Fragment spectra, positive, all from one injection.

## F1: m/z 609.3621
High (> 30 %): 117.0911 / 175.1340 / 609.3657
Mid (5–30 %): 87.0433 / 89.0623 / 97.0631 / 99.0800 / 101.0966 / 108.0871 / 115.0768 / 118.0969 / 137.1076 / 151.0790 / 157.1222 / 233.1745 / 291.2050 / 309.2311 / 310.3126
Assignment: Small ions: 137.1076 C8H13N2+, 101.0966 C6H13O+. Elutes at 9.7 min.

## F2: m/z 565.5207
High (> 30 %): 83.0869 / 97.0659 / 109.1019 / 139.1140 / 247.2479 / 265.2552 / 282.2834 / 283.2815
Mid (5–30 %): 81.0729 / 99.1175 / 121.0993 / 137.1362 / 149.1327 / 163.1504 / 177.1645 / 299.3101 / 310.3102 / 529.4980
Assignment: Ion formula probably C36H69O4+. Elutes at 9.7 min.

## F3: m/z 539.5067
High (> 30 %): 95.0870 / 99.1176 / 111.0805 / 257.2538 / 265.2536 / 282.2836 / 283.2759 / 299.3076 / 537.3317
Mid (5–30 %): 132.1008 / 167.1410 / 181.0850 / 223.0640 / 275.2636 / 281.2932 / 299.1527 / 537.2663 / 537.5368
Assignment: Ion formula C34H67O4+; adduct and structure open. A better scan would help confirm this. Much of the strong signal is not assigned to this ion. Elutes at 9.7 min.

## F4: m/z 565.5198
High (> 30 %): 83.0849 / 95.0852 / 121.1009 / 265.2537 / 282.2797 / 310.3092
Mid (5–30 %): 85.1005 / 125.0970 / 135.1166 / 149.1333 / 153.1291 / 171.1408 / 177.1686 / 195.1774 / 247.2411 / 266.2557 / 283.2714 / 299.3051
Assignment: Ion formula C36H69O4+; adduct and structure open. A better scan would help confirm this. Elutes at 9.7 min.

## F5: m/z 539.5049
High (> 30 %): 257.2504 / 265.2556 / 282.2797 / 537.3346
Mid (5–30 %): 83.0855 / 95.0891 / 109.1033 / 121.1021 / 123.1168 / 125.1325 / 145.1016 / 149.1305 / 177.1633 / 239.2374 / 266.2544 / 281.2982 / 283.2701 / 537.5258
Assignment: Ion formula C34H67O4+; adduct and structure open. Much of the strong signal is not assigned to this ion. Elutes at 9.7 min.

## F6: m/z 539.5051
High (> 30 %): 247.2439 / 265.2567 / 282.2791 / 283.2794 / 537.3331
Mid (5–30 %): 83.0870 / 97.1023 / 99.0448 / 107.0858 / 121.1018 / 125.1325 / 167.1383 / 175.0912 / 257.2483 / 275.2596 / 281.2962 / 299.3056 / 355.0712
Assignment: Ion formula probably C34H67O4+. Much of the strong signal is not assigned to this ion. Elutes at 9.7 min.

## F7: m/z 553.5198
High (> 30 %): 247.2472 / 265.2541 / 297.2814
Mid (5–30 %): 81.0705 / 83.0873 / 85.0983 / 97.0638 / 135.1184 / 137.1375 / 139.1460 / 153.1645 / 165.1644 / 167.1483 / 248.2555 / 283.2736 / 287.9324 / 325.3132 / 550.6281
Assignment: Ion formula probably C35H69O4+. Elutes at 9.7 min.

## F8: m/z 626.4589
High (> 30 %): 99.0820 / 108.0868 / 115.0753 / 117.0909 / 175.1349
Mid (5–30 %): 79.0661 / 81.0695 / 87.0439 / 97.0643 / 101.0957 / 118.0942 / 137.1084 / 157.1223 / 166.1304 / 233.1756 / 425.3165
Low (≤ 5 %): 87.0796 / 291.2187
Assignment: Small ions: 137.1084 C8H13N2+, 87.0439 C4H7O2+, 81.0695 C6H9+. Elutes at 9.8 min.

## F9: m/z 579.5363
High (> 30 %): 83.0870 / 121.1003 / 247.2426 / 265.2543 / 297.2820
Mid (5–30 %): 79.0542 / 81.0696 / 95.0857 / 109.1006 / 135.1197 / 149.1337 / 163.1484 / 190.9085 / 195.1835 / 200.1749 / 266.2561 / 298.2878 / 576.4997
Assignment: Ion formula probably C37H71O4+. Elutes at 9.8 min.

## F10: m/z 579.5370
High (> 30 %): 83.0852 [C6H11+] / 135.1203 / 247.2419 [C18H31+] / 265.2523 [C18H33O+] / 297.2796 [C19H37O2+]
Mid (5–30 %): 79.0538 [C6H7+] / 81.0701 [C6H9+] / 85.1032 / 95.0856 [C7H11+] / 97.1026 / 111.1164 [C8H15+] / 121.1017 [C9H13+] / 125.0955 [C8H13O+] / 149.1341 / 248.2491 / 266.2581 / 298.2838 / 576.5066
Assignment: Ion formula probably C37H71O4+. Estimated probability 0.61. Elutes at 9.8 min.

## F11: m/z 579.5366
High (> 30 %): 247.2428 [C18H31+] / 265.2531 [C18H33O+] / 297.2806 [C19H37O2+]
Mid (5–30 %): 83.0855 [C6H11+] / 85.1026 / 97.0655 [C6H9O+] / 97.1011 [C7H13+] / 109.1026 / 121.1014 [C9H13+] / 129.0913 [C7H13O2+] / 135.1161 / 149.1328 [C11H17+] / 163.1500 / 191.1789 / 248.2472 / 266.2592 / 298.2860 / 576.5001
Assignment: Ion formula probably C37H71O4+. Estimated probability 0.61. Elutes at 9.9 min.

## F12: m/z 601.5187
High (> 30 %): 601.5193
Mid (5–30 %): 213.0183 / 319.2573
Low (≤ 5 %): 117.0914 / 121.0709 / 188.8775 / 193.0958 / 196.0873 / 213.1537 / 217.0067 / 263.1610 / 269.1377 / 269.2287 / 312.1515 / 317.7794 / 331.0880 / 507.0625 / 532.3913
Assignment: Ion formula probably C37H70NaO4+. Another ion of the same compound would help confirm this. Elutes at 9.9 min.

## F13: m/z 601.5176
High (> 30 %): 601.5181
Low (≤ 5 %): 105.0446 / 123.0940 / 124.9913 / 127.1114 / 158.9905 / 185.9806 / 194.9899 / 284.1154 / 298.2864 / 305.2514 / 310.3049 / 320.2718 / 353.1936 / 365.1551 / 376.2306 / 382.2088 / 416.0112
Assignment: Ion formula probably C37H70NaO4+. Another ion of the same compound would help confirm this. Elutes at 9.9 min.

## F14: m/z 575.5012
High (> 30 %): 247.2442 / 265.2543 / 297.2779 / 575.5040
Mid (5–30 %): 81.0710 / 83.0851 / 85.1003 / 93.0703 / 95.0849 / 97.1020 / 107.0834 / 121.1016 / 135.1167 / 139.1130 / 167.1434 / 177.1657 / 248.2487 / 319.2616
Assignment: Small ions: 135.1167 C10H15+, 121.1016 C9H13+, 97.1020 C7H13+, 93.0703 C7H9+, 83.0851 C6H11+. Elutes at 10.0 min.

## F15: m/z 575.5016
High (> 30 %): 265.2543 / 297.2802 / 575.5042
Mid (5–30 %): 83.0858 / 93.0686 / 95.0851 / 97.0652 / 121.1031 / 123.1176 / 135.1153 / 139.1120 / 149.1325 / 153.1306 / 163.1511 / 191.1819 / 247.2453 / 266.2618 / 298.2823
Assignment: Small ions: 149.1325 C11H17+, 123.1176 C9H15+, 97.0652 C6H9O+, 95.0851 C7H11+, 83.0858 C6H11+. Elutes at 10.0 min.

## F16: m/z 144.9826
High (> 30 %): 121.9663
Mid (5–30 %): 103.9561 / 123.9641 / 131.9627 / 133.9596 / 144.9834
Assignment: Reads as inorganic or metal-containing ion. Estimated probability 0.80. Elutes at 10.0 min.

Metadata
Species: Homo sapiens
MS platform: maXis
Material: stool
Extract: ethanol extraction
Recent antibiotic use: <1 month
Study: CMI - UVA Fecal Metabolomics 10.11.2018
Tags: CMI, GNPS, Fecal, Metabolomics
